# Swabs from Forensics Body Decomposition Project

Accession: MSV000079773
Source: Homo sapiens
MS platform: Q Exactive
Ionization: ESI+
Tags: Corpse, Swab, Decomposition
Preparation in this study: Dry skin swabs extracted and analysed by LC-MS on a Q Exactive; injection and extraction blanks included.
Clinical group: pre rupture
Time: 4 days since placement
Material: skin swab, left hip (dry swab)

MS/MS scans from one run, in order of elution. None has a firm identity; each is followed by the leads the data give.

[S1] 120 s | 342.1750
strong (>30%): 87.0446 [C4H7O2+] 89.0602 [C4H9O2+] 103.0393 [C4H7O3+] 133.0859 239.1487 [C10H23O6+] 325.1489 [C13H25O9+]
medium (5-30%): 81.0704 [C6H9+] 121.0875 131.0339 [C5H7O4+] 131.0703 [C6H11O3+] 147.0651 [C6H11O4+] 175.0963 [C8H15O4+] 177.1120 191.0912 [C8H15O5+] 207.1227 [C9H19O5+] 218.9996 219.0860 235.1172 [C10H19O6+] 237.0103 279.1439 [C12H23O7+] 297.1542 [C12H25O8+] 327.2009
What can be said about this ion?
Ion C13H28NO9+, likely [M+NH4]+ of C13H24O9; structure open. A better scan would help confirm this.

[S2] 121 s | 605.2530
strong (>30%): 525.2877 [C22H46NaO12+] 605.2540 [C22H47NaO15P+ (precursor)]
medium (5-30%): 507.2770 [C22H44NaO11+] 526.2910 587.2435 [C22H45NaO14P+] 588.2465
weak (<5%): 331.1725 367.1110 375.1996 419.2255 445.2392 463.2508 [C20H40NaO10+] 464.2545 481.2595 499.1913 508.2792 523.2702 527.2925 543.2163 589.2444
Which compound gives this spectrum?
Ion C22H47NaO15P+, likely [M+Na]+ of C22H47O15P; structure open.
Structure candidates for C22H47O15P [M+Na]+, most likely first: O=P(O)(O)OCCOCCOCCOCCOCCOCCOCCOCCOCCOCCOCCO (in silico) (0.15); none of these (0.85)

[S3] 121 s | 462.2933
strong (>30%): 89.0602 [C4H9O2+] 133.0859
medium (5-30%): 87.0446 [C4H7O2+] 101.0601 [C5H9O2+] 103.0393 [C4H7O3+] 119.0704 [C5H11O3+] 131.0704 [C6H11O3+] 161.1321 [C12H17+] 177.1120 243.1048 445.2636 [C19H41O11+] 446.2675
weak (<5%): 75.0448 90.0634 107.0705 134.0895 145.0857 163.0963 [C7H15O4+] 175.0966 [C8H15O4+] 221.1380 245.1208 371.2270 [C16H35O9+]
Best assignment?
[M+NH4]+ of C19H40O11; a weak lead is OCCOCCOCCOCCOCCOCCOCCOCCOCCOCO or something close to it.
Structure candidates for C19H40O11 [M+NH4]+, most likely first: OCCOCCOCCOCCOCCOCCOCCOCCOCC(O)CO (in silico) (0.08); OCCOCCOCCOCCOCCOCCOCCOCCOCCOCO (0.03); none of these (0.89)

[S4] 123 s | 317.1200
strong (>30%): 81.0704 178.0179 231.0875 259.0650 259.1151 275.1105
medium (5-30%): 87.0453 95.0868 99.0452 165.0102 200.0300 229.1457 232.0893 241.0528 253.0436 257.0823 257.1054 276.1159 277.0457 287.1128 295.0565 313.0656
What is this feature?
Likely calcium adduct ion: CaC12H25N2O3S+.

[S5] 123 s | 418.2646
strong (>30%): 87.0446 [C4H7O2+] 89.0602 [C4H9O2+]
medium (5-30%): 88.0479 90.0635 113.0599 [C6H9O2+] 131.0703 [C6H11O3+] 133.0860 175.0964 [C8H15O4+] 351.2010 [C16H31O8+]
weak (<5%): 91.0641 95.0496 103.0394 117.0912 132.0736 134.0894 135.0906 157.0859 177.1122 219.1224 239.1481 263.1485 352.2035
Which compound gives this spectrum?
[M+NH4]+ of C17H36O10; a weak lead is COC(O)COCCOCCOCCOCCOCCOCCOCCO or something close to it.
Structure candidates for C17H36O10 [M+NH4]+, most likely first: COC(O)COCCOCCOCCOCCOCCOCCOCCO (0.17); none of these (0.83)

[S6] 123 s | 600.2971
strong (>30%): 89.0602 [C4H9O2+] 125.0000 [C2H6O4P+] 133.0860 169.0259 [C4H10O5P+] 583.2725 [C22H48O15P+] 584.2759
medium (5-30%): 87.0446 [C4H7O2+] 98.9846 [H4O4P+] 177.1124 213.0556 [C13H9O3+] 257.0784 [C8H18O7P+] 301.1048 [C10H22O8P+] 345.1378 585.2756
weak (<5%): 81.0347 90.0645 131.0720 134.0909 297.0503 389.1636 447.3542 583.1852
What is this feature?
Ion C22H51NO15P+, likely [M+NH4]+ of C22H47O15P; structure open. Class: Organic phosphoric acids and derivatives.
Structure candidates for C22H47O15P [M+NH4]+, most likely first: O=P(O)(O)OCCOCCOCCOCCOCCOCCOCCOCCOCCOCCOCCO (in silico) (0.20); none of these (0.80)

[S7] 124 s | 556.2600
strong (>30%): 89.0602 [C4H9O2+] 133.0860 459.2793 [C20H43O11+]
medium (5-30%): 87.0455 134.0912 177.1121 460.2831 476.3065 477.3194
weak (<5%): 81.0347 83.0504 90.0644 107.0870 117.0711 119.0870 131.0715 178.1165 221.1413 283.1781 371.2332 415.2591 461.2906
What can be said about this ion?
[M+NH4]+ of C20H42O14S; best candidate, uncertain: O=S(=O)(O)OCCOCCOCCOCCOCCOCCOCCOCCOCCOCCO. Class: Organic sulfuric acids and derivatives.
Structure candidates for C20H42O14S [M+NH4]+, most likely first: O=S(=O)(O)OCCOCCOCCOCCOCCOCCOCCOCCOCCOCCO (0.64); none of these (0.36)

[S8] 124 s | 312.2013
strong (>30%): 87.0446 [C4H7O2+] 89.0602 [C4H9O2+] 131.0703 [C6H11O3+] 133.0860 312.2012 [C13H30NO7+ (precursor)]
medium (5-30%): 103.0757 [C5H11O2+] 107.0706 [C4H11O3+] 175.0964 177.1121 207.1226 [C9H19O5+] 209.1382 [C9H21O5+] 219.1225 [C10H19O5+] 295.1745 [C13H27O7+]
weak (<5%): 88.0478 90.0635 119.0704 [C5H11O3+] 121.0861 [C5H13O3+] 132.0737 134.0893 176.0999 221.1385 283.1745
What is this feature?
Ion C13H30NO7+, likely [M+NH4]+ of C13H26O7; structure open.
Structure candidates for C13H26O7 [M+NH4]+, most likely first: COCCOCCOCCOCCOCCC(=O)OC (0.29); OCCOCCOCCOCCOCCOCC1CO1 (0.04); COCCOCCOCCOCCOCCOCC=O (0.04); none of these (0.63)
